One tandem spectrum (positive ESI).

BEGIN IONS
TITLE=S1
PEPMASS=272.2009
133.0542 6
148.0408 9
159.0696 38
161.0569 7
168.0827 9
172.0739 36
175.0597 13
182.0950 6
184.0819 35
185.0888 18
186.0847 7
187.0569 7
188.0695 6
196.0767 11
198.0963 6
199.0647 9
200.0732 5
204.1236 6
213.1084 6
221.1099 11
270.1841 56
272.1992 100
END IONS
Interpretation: Ion C18H26NO+, likely [M+H]+ of C18H25NO; structure open. Retention time: 5.0 min.

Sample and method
Organism: Pseudomonas aeruginosa
MS platform: microTOF LC
Study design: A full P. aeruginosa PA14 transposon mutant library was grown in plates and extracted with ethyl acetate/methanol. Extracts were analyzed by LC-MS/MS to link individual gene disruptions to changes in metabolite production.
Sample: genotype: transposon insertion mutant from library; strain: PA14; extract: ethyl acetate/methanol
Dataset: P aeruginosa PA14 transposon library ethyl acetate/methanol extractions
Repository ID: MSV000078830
